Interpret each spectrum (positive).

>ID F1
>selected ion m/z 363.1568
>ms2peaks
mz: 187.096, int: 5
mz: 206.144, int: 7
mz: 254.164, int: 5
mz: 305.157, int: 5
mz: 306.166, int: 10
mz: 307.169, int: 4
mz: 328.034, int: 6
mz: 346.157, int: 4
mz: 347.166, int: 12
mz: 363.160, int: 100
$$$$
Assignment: Tentative composition C21H24NaO4+. This ion alone may not settle the call. Eluted at 134 s.

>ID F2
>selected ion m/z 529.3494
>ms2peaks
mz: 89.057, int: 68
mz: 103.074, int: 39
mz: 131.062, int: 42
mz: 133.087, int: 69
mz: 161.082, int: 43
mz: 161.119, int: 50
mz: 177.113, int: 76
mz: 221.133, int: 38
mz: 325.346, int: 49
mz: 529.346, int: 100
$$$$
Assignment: No annotation. Eluted at 220 s.

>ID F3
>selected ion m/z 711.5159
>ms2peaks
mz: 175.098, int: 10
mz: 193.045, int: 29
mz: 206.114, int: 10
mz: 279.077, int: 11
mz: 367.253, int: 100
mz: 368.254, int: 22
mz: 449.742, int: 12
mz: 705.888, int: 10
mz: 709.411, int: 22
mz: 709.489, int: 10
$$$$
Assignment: Tentative composition C36H72N4NaO8+. This ion alone may not settle the call. Eluted at 273 s.

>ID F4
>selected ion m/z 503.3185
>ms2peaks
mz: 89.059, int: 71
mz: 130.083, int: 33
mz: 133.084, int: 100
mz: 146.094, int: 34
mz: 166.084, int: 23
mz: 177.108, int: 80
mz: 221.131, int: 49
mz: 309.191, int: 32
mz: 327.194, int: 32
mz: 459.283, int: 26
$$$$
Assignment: Small ions: 89.059 C4H9O2+. Commonly read as 89.059 (polyethylene glycol unit), though other structures fit. Eluted at 226 s.

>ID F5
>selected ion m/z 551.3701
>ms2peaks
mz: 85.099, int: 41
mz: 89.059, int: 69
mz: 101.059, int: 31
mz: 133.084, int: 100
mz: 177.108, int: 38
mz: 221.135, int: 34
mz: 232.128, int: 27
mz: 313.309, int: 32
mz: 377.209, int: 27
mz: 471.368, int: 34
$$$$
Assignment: Small ions: 89.059 C4H9O2+, 85.099 C6H13+. Commonly read as 89.059 (polyethylene glycol unit), though other structures fit. Eluted at 461 s.

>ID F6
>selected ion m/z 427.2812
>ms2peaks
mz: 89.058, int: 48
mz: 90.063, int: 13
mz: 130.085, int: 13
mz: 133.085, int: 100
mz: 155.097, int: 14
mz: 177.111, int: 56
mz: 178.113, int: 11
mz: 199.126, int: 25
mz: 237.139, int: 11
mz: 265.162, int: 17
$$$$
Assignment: Small ions: 89.058 C4H9O2+. Commonly read as 89.058 (polyethylene glycol unit), though other structures fit. Eluted at 197 s.

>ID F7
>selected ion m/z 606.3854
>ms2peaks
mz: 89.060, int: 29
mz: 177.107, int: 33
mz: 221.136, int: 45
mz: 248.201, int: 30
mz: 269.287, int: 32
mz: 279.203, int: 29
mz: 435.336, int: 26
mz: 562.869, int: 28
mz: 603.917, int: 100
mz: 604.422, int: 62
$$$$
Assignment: Small ions: 89.060 C4H9O2+. Commonly read as 89.060 (polyethylene glycol unit), though other structures fit. Eluted at 460 s.

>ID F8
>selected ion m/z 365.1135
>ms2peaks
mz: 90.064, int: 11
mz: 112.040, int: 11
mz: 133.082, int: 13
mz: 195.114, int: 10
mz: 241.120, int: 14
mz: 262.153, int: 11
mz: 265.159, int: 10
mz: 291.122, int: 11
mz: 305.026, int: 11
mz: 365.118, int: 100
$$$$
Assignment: Small ions: 112.040 C5H6NO2+. Eluted at 189 s.

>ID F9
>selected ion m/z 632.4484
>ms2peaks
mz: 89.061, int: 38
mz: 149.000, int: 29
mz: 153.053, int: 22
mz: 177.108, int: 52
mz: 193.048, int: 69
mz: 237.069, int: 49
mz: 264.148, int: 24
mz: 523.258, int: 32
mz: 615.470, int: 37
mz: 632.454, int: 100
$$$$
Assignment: Small ions: 89.061 C4H9O2+. Commonly read as 89.061 (polyethylene glycol unit), though other structures fit. Eluted at 268 s.

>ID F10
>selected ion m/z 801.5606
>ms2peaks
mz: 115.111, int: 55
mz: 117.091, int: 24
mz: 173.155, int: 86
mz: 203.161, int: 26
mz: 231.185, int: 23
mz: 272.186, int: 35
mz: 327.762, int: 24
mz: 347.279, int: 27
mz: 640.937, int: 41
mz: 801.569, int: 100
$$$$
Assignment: Small ions: 173.155 C10H21O2+. Eluted at 542 s.

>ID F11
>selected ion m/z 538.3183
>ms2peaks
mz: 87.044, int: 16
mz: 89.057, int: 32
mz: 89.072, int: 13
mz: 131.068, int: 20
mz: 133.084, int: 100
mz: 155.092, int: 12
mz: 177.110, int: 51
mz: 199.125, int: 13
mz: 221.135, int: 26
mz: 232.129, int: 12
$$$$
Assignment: Small ions: 89.072 C3H9N2O+, 87.044 C4H7O2+. Eluted at 243 s.

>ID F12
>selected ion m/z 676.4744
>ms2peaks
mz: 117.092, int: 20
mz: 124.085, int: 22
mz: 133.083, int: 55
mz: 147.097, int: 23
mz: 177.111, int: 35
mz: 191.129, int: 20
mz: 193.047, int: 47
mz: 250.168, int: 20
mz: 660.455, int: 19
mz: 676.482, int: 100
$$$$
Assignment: No annotation. Eluted at 268 s.

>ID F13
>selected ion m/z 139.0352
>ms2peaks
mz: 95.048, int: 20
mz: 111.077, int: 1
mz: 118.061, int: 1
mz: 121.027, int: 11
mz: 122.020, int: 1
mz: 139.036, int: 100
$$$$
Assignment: Tentative formulas, best first: C5H8NaO3+ 0.10. Eluted at 254 s.

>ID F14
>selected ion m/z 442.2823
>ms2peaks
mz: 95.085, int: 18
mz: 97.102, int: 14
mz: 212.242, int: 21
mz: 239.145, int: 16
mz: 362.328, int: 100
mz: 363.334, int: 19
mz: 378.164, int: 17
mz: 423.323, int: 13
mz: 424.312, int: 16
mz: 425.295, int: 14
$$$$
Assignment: Mass differences fit SO3 to 362.328. Small ions: 97.102 C7H13+. Eluted at 317 s.

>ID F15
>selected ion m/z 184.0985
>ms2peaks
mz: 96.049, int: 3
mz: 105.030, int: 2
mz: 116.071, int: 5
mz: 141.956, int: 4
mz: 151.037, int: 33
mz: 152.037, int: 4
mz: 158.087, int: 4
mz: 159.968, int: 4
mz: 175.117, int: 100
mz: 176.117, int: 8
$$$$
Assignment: Tentative composition C9H14NO3+. This scan alone may not settle the call. Some main peaks are unassigned, so the spectrum may be mixed. Eluted at 152 s.

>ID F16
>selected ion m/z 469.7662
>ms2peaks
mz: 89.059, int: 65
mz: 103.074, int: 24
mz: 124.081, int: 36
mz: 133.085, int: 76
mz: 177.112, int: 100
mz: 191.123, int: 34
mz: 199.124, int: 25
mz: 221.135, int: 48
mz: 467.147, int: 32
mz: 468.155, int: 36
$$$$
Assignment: Small ions: 89.059 C4H9O2+. Commonly read as 89.059 (polyethylene glycol unit), though other structures fit. Eluted at 202 s.

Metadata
Organism or sample type: Homo sapiens
Instrument: maXis
Preparation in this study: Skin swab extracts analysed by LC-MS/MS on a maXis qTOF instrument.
Material: skin swab extract
Title: skin swabs
